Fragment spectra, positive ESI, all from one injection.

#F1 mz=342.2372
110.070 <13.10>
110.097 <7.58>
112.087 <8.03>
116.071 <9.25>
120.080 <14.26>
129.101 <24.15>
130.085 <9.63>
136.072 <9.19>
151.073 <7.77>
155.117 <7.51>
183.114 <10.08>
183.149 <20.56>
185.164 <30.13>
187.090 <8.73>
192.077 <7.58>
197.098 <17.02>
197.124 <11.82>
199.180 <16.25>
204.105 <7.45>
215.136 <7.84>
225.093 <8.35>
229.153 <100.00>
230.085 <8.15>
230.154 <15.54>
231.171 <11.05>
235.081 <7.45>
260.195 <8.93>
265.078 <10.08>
[M+H]+ of C17H31N3O4; a weak lead is diprotin A, CCC(C)C(N)C(=O)N1CCCC1C(=O)NC(C(=O)O)C(C)CC or something close to it. A better scan would help confirm this. (p = 0.51). It comes off at 3.6 min.
Structure candidates for C17H31N3O4 [M+H]+, most likely first: diprotin A, CCC(C)C(N)C(=O)N1CCCC1C(=O)NC(C(=O)O)C(C)CC: 0.32; none of these: 0.68
Assigned peaks: 260.195 C12H26N3O3+ (loss of C5H6O); 231.171 C11H23N2O3+; 229.153 C11H21N2O3+; 199.180 C11H23N2O+; 185.164 C10H21N2O+; 183.149 C10H19N2O+; 183.114 C9H15N2O2+; 155.117 C8H15N2O+; 151.073 C4H11N2O4+; 136.072 C3H10N3O3+; 129.101 C6H13N2O+; 120.080 C8H10N+; 116.071 C5H10NO2+; 112.087 C5H10N3+; 110.097 C7H12N+; 110.070 C5H8N3+

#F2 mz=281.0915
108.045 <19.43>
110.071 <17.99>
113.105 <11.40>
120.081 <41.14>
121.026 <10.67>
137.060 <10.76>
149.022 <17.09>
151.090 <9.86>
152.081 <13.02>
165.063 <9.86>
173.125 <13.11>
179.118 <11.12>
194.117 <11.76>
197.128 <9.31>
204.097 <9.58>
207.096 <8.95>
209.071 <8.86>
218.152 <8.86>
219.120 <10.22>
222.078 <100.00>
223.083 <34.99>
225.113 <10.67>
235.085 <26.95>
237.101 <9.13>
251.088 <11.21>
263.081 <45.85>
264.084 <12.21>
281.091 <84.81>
Likely formula C16H12N2O3 ([M+H]+, ion C16H13N2O3+). A better scan would help confirm this. (p = 0.72). It comes off at 3.6 min.
Assigned peaks: 281.091 C16H13N2O3+ precursor; 263.081 C16H11N2O2+ (loss of H2O); 237.101 C15H13N2O+ (loss of CO2); 235.085 C15H11N2O+ (loss of CH2O2); 209.071 C13H9N2O+ (loss of C3H4O2); 149.022 C8H5O3+; 137.060 C8H9O2+; 108.045 C6H6NO+

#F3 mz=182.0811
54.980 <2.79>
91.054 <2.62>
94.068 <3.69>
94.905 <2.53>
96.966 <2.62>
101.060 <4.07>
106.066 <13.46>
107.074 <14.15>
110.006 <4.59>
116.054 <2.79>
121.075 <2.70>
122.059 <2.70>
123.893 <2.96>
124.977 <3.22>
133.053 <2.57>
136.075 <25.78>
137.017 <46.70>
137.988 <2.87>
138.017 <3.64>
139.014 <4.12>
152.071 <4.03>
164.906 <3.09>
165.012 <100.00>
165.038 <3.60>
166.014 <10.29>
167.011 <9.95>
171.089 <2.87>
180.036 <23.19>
Best ion formula, uncertain: C9H12NO3+. Much of the strong signal is not assigned to this ion. It comes off at 3.7 min.

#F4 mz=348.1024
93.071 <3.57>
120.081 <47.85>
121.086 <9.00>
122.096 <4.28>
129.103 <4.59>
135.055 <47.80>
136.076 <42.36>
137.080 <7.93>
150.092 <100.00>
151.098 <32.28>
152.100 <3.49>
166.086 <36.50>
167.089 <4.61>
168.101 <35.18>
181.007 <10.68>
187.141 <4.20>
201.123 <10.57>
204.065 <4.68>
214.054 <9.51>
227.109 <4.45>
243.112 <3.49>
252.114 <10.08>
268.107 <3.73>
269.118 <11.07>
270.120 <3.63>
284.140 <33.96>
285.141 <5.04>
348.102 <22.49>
Likely COc1c(C)cnc(CS(=O)(=O)c2nc3ccc(O)cc3[nH]2)c1C (C16H17N3O4S, [M+H]+). Class: Benzimidazoles. (p = 0.76). It comes off at 3.7 min.
Structure candidates for C16H17N3O4S [M+H]+, most likely first: COc1c(C)cnc(CS(=O)(=O)c2nc3ccc(O)cc3[nH]2)c1C: 0.76; none of these: 0.24
Assigned peaks: 348.102 C16H18N3O4S+ precursor; 284.140 C16H18N3O2+ (loss of O2S); 252.114 C15H14N3O+ (loss of CH4O3S); 227.109 C15H15O2+; 214.054 C9H12NO3S+; 204.065 C11H10NO3+; 181.007 C7H5N2O2S+; 168.101 C9H14NO2+; 166.086 C9H12NO2+; 150.092 C9H12NO+; 136.076 C8H10NO+; 135.055 C7H7N2O+; 129.103 C6H13N2O+; 122.096 C8H12N+; 120.081 C8H10N+

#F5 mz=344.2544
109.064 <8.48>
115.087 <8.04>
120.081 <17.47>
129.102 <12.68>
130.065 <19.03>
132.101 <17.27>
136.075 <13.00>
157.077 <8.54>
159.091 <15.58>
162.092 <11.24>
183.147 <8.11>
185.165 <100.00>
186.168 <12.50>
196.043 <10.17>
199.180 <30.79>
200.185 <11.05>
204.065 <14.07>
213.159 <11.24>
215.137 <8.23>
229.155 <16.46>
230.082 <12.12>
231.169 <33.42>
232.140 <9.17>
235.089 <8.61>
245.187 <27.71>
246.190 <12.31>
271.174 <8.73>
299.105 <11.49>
Best ion formula, uncertain: C17H34N3O4+. (p = 0.58). It comes off at 3.7 min.
Structure candidates for C17H33N3O4 [M+H]+, most likely first: Val-Ile-Ile, CCC(C)C(NC(=O)C(NC(=O)C(N)C(C)C)C(C)CC)C(=O)O: 0.19; Ile-Val-Ile, CCC(C)C(N)C(=O)NC(C(=O)NC(C(=O)O)C(C)CC)C(C)C: 0.04; Val-Ile-Leu, CCC(C)C(NC(=O)C(N)C(C)C)C(=O)NC(CC(C)C)C(=O)O: 0.04; Leu-Val-Ile, CCC(C)C(NC(=O)C(NC(=O)C(N)CC(C)C)C(C)C)C(=O)O: 0.04; Ile-Ile-Val, CCC(C)C(N)C(=O)NC(C(=O)NC(C(=O)O)C(C)C)C(C)CC: 0.04; none of these: 0.65
Assigned peaks: 245.187 C12H25N2O3+ (loss of C5H9NO); 231.169 C11H23N2O3+; 229.155 C11H21N2O3+; 215.137 C10H19N2O3+; 213.159 C11H21N2O2+; 199.180 C11H23N2O+; 185.165 C10H21N2O+; 162.092 C10H12NO+; 159.091 C10H11N2+; 157.077 C10H9N2+; 136.075 C8H10NO+; 132.101 C6H14NO2+; 130.065 C9H8N+; 129.102 C6H13N2O+; 120.081 C8H10N+; 115.087 C5H11N2O+; 109.064 C7H9O+

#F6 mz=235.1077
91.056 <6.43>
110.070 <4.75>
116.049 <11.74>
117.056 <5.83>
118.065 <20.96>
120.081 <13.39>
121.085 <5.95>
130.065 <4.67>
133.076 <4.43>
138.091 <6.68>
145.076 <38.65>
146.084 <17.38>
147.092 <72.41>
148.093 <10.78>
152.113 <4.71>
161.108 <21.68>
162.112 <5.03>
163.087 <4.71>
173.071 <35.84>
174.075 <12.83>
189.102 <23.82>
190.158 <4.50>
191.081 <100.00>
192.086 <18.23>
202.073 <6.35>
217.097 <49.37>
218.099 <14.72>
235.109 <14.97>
[M+H]+ of C12H14N2O3; best candidate, uncertain: 4-(2-hydroxyethyl)-6,7-dimethyl-1H-quinoxaline-2,3-dione, Cc1cc2[nH]c(=O)c(=O)n(CCO)c2cc1C. (p = 0.56). It comes off at 3.7 min.
Structure candidates for C12H14N2O3 [M+H]+, most likely first: 4-(2-hydroxyethyl)-6,7-dimethyl-1H-quinoxaline-2,3-dione, Cc1cc2[nH]c(=O)c(=O)n(CCO)c2cc1C: 0.56; none of these: 0.44
Assigned peaks: 235.109 C12H15N2O3+ precursor; 217.097 C12H13N2O2+ (loss of H2O); 191.081 C10H11N2O2+ (loss of C2H4O); 189.102 C11H13N2O+ (loss of CH2O2); 173.071 C10H9N2O+ (loss of C2H6O2); 163.087 C9H11N2O+ (loss of C3H4O2); 161.108 C10H13N2+ (loss of C2H2O3); 147.092 C9H11N2+ (loss of C3H4O3); 145.076 C9H9N2+ (loss of C3H6O3); 138.091 C8H12NO+ (loss of C4H3NO2); 133.076 C8H9N2+; 130.065 C9H8N+; 120.081 C8H10N+; 118.065 C8H8N+; 117.056 C5H9O3+; 116.049 C8H6N+

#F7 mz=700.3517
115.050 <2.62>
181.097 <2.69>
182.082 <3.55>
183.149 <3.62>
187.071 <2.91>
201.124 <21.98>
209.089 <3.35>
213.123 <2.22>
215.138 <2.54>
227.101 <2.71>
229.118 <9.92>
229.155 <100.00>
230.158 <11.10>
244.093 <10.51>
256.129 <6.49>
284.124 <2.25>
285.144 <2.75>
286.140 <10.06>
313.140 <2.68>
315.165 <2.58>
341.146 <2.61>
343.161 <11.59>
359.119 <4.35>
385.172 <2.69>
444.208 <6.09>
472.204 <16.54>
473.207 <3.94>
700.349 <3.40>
Best ion formula, uncertain: C30H50N7O12+. (p = 0.69). It comes off at 3.8 min.
Assigned peaks: 700.349 C30H50N7O12+ precursor; 229.155 C11H21N2O3+; 201.124 C9H17N2O3+

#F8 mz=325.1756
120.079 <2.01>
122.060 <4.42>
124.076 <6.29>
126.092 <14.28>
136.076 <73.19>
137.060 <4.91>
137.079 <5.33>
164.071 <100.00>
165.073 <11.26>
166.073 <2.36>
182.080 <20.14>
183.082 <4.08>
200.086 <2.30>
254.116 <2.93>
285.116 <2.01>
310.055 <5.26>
Best ion formula, uncertain: C16H25N2O5+. The call may need more than this one scan. (p = 0.66). It comes off at 3.8 min.
Assigned peaks: 182.080 C9H12NO3+; 164.071 C9H10NO2+; 137.060 C8H9O2+; 136.076 C8H10NO+; 126.092 C7H12NO+; 124.076 C7H10NO+; 122.060 C7H8NO+

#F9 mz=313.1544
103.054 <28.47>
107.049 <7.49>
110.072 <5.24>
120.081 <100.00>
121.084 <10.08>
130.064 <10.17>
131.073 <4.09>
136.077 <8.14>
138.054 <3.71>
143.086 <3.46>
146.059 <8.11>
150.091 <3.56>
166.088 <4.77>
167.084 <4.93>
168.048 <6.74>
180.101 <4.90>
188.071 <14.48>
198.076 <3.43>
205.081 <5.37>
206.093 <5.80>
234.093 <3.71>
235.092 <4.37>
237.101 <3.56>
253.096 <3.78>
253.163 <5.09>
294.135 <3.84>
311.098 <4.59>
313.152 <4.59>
Likely formula C18H20N2O3 ([M+H]+, ion C18H21N2O3+). Class: Carboxylic acids and derivatives. (p = 0.84). It comes off at 3.8 min.
Structure candidates for C18H20N2O3 [M+H]+, most likely first: Phe-Phe, NC(Cc1ccccc1)C(=O)NC(Cc1ccccc1)C(=O)O: 0.36; Cc1ccc(NC(=O)NC(Cc2ccccc2)C(=O)O)cc1C: 0.04; none of these: 0.60
Assigned peaks: 313.152 C18H21N2O3+ precursor; 188.071 C11H10NO2+; 180.101 C10H14NO2+; 167.084 C13H11+; 166.088 C9H12NO2+; 136.077 C8H10NO+; 130.064 C9H8N+; 120.081 C8H10N+; 107.049 C7H7O+; 103.054 C8H7+

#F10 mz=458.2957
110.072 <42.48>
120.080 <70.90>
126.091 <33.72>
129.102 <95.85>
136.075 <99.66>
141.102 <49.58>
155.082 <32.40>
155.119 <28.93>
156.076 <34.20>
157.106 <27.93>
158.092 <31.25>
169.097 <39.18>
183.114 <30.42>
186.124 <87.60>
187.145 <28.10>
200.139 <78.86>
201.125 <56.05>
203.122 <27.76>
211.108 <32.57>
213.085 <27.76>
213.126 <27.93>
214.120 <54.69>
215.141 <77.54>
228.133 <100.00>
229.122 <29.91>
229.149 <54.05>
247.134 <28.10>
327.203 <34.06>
Best ion formula, uncertain: C24H41N3NaO4+. Another ion of the same compound would help confirm this. (p = 0.50). It comes off at 3.8 min.
Assigned peaks: 327.203 C18H28N2NaO2+; 247.134 C15H19O3+; 213.085 C7H14N2NaO4+; 155.119 C8H15N2O+; 141.102 C7H13N2O+; 129.102 C6H13N2O+; 110.072 C5H8N3+

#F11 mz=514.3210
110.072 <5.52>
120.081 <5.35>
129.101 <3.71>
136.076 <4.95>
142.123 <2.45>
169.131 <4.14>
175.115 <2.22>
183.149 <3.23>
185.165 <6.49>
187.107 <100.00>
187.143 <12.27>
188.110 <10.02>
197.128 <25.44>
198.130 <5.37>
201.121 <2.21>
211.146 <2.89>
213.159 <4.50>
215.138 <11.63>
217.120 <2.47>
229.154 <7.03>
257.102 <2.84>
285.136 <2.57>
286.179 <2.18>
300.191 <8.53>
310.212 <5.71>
Likely formula C24H43N5O7 ([M+H]+, ion C24H44N5O7+). (p = 0.76). It comes off at 3.8 min.
Assigned peaks: 229.154 C11H21N2O3+; 215.138 C10H19N2O3+; 213.159 C11H21N2O2+; 197.128 C10H17N2O2+; 187.143 C9H19N2O2+; 187.107 C8H15N2O3+; 185.165 C10H21N2O+; 136.076 C8H10NO+; 120.081 C8H10N+; 110.072 C5H8N3+

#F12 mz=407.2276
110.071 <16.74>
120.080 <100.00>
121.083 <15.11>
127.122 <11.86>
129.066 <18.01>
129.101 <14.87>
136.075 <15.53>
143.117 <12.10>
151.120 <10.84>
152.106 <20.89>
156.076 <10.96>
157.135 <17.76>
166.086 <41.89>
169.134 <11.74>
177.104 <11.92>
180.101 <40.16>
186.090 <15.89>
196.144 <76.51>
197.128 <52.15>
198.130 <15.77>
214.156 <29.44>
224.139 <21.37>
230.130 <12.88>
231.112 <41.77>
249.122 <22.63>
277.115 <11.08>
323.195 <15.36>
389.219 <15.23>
Best ion formula, uncertain: C20H31N4O5+. Another ion of the same compound would help confirm this. (p = 0.57). It comes off at 3.9 min.
Assigned peaks: 389.219 C20H29N4O4+ (loss of H2O); 323.195 C17H27N2O4+ (loss of C3H4N2O); 231.112 C13H15N2O2+; 230.130 C13H16N3O+; 224.139 C11H18N3O2+; 214.156 C10H20N3O2+; 197.128 C10H17N2O2+; 196.144 C10H18N3O+; 177.104 C10H13N2O+; 169.134 C9H17N2O+; 166.086 C9H12NO2+; 157.135 C8H17N2O+; 156.076 C6H10N3O2+; 151.120 C4H15N4O2+; 143.117 C7H15N2O+; 136.075 C8H10NO+; 129.101 C6H13N2O+; 129.066 C5H9N2O2+; 127.122 C7H15N2+; 120.080 C8H10N+; 110.071 C5H8N3+

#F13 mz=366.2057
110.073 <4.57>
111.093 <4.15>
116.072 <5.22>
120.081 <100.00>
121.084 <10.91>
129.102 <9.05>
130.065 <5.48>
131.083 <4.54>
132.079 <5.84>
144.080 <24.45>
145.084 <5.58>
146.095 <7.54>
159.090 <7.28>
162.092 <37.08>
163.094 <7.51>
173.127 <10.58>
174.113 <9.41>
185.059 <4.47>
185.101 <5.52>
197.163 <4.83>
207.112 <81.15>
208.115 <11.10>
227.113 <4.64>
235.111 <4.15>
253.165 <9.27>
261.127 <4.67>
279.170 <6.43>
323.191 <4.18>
Likely formula C18H27N3O5 ([M+H]+, ion C18H28N3O5+). Class: Polypeptides. (p = 0.95). It comes off at 3.9 min.
Structure candidates for C18H27N3O5 [M+H]+, most likely first: Ser-Phe-Leu, CC(C)CC(NC(=O)C(Cc1ccccc1)NC(=O)C(N)CO)C(=O)O: 0.23; Ser-Phe-Ile, CCC(C)C(NC(=O)C(Cc1ccccc1)NC(=O)C(N)CO)C(=O)O: 0.15; none of these: 0.62
Assigned peaks: 279.170 C15H23N2O3+ (loss of C3H5NO2); 207.112 C11H15N2O2+; 174.113 C8H16NO3+; 173.127 C8H17N2O2+; 162.092 C10H12NO+; 146.095 C10H12N+; 144.080 C10H10N+; 131.083 C5H11N2O2+; 130.065 C9H8N+; 129.102 C6H13N2O+; 120.081 C8H10N+; 116.072 C5H10NO2+; 111.093 C6H11N2+; 110.073 C5H8N3+

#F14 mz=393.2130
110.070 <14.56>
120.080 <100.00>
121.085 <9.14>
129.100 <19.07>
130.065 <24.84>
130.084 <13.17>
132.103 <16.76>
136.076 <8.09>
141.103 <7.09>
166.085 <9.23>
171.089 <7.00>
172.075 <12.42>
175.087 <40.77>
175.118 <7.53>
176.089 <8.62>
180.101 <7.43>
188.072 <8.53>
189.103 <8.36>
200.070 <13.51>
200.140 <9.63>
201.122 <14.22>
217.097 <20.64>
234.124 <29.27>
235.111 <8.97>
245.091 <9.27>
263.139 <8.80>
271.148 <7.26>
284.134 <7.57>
Likely formula C19H28N4O5 ([M+H]+, ion C19H29N4O5+). Class: Polypeptides. (p = 0.94). It comes off at 3.9 min.
Structure candidates for C19H28N4O5 [M+H]+, most likely first: Asn-Phe-Leu, CC(C)CC(NC(=O)C(Cc1ccccc1)NC(=O)C(N)CC(N)=O)C(=O)O: 0.30; Asn-Phe-Ile, CCC(C)C(NC(=O)C(Cc1ccccc1)NC(=O)C(N)CC(N)=O)C(=O)O: 0.09; none of these: 0.61
Assigned peaks: 263.139 C14H19N2O3+; 235.111 C17H15O+; 234.124 C12H16N3O2+; 217.097 C12H13N2O2+; 201.122 C9H17N2O3+; 200.140 C9H18N3O2+; 200.070 C12H10NO2+; 189.103 C11H13N2O+; 188.072 C11H10NO2+; 180.101 C10H14NO2+; 175.118 C6H15N4O2+; 175.087 C10H11N2O+; 172.075 C11H10NO+; 141.103 C7H13N2O+; 136.076 C8H10NO+; 132.103 C6H14NO2+; 130.065 C9H8N+; 120.080 C8H10N+; 110.070 C5H8N3+

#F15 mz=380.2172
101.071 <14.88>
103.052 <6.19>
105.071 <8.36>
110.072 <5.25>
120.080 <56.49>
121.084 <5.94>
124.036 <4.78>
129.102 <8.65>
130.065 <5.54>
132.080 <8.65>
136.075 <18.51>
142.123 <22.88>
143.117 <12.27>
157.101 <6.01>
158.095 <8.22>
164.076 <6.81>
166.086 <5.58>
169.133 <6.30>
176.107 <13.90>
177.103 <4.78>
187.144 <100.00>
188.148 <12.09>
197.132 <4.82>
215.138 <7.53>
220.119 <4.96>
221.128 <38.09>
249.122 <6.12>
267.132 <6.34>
[M+H]+ of C19H29N3O5; a weak lead is Thr-Leu-Phe, CC(C)CC(NC(=O)C(N)C(C)O)C(=O)NC(Cc1ccccc1)C(=O)O or something close to it. Class: Polypeptides. (p = 0.52). It comes off at 3.9 min.
Structure candidates for C19H29N3O5 [M+H]+, most likely first: Thr-Leu-Phe, CC(C)CC(NC(=O)C(N)C(C)O)C(=O)NC(Cc1ccccc1)C(=O)O: 0.09; Thr-Phe-Leu, CC(C)CC(NC(=O)C(Cc1ccccc1)NC(=O)C(N)C(C)O)C(=O)O: 0.06; Thr-Phe-Ile, CCC(C)C(NC(=O)C(Cc1ccccc1)NC(=O)C(N)C(C)O)C(=O)O: 0.04; Thr-Ile-Phe, CCC(C)C(NC(=O)C(N)C(C)O)C(=O)NC(Cc1ccccc1)C(=O)O: 0.04; none of these: 0.77
Assigned peaks: 267.132 C13H19N2O4+; 249.122 C13H17N2O3+; 221.128 C12H17N2O2+; 220.119 C9H18NO5+; 215.138 C10H19N2O3+; 197.132 C15H17+; 187.144 C9H19N2O2+; 177.103 C10H13N2O+; 176.107 C11H14NO+; 169.133 C9H17N2O+; 166.086 C9H12NO2+; 158.095 C11H12N+; 157.101 C12H13+; 143.117 C7H15N2O+; 142.123 C8H16NO+; 136.075 C8H10NO+; 132.080 C9H10N+; 130.065 C9H8N+; 129.102 C6H13N2O+; 120.080 C8H10N+; 110.072 C5H8N3+; 105.071 C8H9+; 103.052 C3H7N2O2+; 101.071 C4H9N2O+

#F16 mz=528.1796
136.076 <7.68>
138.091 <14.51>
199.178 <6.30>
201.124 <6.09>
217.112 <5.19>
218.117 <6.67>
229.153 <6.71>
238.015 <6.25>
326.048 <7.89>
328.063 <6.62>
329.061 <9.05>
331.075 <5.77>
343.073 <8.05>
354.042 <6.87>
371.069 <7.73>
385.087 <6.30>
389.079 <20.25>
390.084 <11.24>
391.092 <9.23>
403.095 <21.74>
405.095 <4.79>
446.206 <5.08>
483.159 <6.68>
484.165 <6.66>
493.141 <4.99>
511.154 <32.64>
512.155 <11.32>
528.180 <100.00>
Mass differences fit NH3 to 511.154, H2O + NH3 to 493.141, CH3NO to 483.159. It comes off at 3.9 min.

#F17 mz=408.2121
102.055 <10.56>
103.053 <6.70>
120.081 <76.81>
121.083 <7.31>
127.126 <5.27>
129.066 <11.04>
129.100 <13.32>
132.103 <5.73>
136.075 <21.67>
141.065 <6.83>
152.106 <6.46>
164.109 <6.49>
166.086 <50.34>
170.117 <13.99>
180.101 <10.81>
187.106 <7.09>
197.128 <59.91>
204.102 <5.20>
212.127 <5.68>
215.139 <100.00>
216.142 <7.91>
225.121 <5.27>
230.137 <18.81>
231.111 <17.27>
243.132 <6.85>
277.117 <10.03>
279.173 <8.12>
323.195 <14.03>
[M+H]+ of C20H29N3O6; a weak lead is Glu-Leu-Phe, CC(C)CC(NC(=O)C(N)CCC(=O)O)C(=O)NC(Cc1ccccc1)C(=O)O or something close to it. Class: Polypeptides. (p = 0.52). It comes off at 3.9 min.
Structure candidates for C20H29N3O6 [M+H]+, most likely first: Glu-Leu-Phe, CC(C)CC(NC(=O)C(N)CCC(=O)O)C(=O)NC(Cc1ccccc1)C(=O)O: 0.27; none of these: 0.73
Assigned peaks: 323.195 C17H27N2O4+ (loss of C3H3NO2); 279.173 C15H23N2O3+; 277.117 C14H17N2O4+; 230.137 C11H20NO4+; 215.139 C10H19N2O3+; 204.102 C12H14NO2+; 197.128 C10H17N2O2+; 187.106 C8H15N2O3+; 180.101 C10H14NO2+; 170.117 C9H16NO2+; 166.086 C9H12NO2+; 164.109 C10H14NO+; 152.106 C9H14NO+; 141.065 C6H9N2O2+; 136.075 C8H10NO+; 132.103 C6H14NO2+; 129.066 C5H9N2O2+; 120.081 C8H10N+; 103.053 C8H7+; 102.055 C4H8NO2+

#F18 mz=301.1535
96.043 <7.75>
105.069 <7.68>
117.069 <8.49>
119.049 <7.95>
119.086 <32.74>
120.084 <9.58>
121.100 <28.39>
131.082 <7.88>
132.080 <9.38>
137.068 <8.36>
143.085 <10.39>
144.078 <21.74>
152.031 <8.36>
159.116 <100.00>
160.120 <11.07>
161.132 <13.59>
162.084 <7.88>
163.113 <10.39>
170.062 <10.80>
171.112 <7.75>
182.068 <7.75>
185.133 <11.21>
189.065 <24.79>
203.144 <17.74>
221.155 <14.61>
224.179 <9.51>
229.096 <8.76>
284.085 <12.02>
Best ion formula, uncertain: C17H21N2O3+. A better scan would help confirm this. (p = 0.64). It comes off at 3.9 min.
Assigned peaks: 229.096 C13H13N2O2+ (loss of C4H8O); 203.144 C14H19O+ (loss of C3H2N2O2); 189.065 C10H9N2O2+; 185.133 C14H17+; 171.112 C8H15N2O2+; 170.062 C11H8NO+; 163.113 C11H15O+; 161.132 C12H17+; 159.116 C12H15+; 143.085 C11H11+; 132.080 C9H10N+; 131.082 C5H11N2O2+; 121.100 C9H13+; 119.086 C9H11+; 119.049 C8H7O+; 117.069 C9H9+; 105.069 C8H9+

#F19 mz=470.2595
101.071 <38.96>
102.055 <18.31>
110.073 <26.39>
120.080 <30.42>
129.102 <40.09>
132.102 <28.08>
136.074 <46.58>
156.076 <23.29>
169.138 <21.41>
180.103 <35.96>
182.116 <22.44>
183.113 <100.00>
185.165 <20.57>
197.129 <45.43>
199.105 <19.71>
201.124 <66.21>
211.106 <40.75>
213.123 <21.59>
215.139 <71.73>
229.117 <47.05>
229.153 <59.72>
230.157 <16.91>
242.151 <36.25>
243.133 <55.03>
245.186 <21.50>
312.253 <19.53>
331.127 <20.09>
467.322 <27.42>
Likely formula C21H35N5O7 ([M+H]+, ion C21H36N5O7+). A better scan would help confirm this. (p = 0.77). It comes off at 4.0 min.
Structure candidates for C21H35N5O7 [M+H]+, most likely first: CC(C)CC(NC(=O)C(CCC(N)=O)NC(=O)C(NC(=O)C1CCC(=O)N1)C(C)C)C(=O)O (in silico): 0.06; CCC(C)C(NC(=O)C(CCC(N)=O)NC(=O)C(NC(=O)C1CCC(=O)N1)C(C)C)C(=O)O (in silico): 0.05; none of these: 0.89
Assigned peaks: 331.127 C12H19N4O7+; 312.253 C18H34NO3+; 245.186 C12H25N2O3+; 242.151 C11H20N3O3+; 215.139 C10H19N2O3+; 213.123 C10H17N2O3+; 201.124 C9H17N2O3+; 199.105 C4H15N4O5+; 197.129 C10H17N2O2+; 185.165 C10H21N2O+; 183.113 C9H15N2O2+; 180.103 C10H14NO2+; 156.076 C6H10N3O2+; 132.102 C6H14NO2+; 129.102 C6H13N2O+; 120.080 C8H10N+; 102.055 C4H8NO2+; 101.071 C4H9N2O+

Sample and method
Listed for the study as a whole: Homo sapiens, Rattus norvegicus
Mass spectrometer: maXis
Preparation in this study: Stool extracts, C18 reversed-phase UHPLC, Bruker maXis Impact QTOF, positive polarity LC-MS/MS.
Material: stool
Method: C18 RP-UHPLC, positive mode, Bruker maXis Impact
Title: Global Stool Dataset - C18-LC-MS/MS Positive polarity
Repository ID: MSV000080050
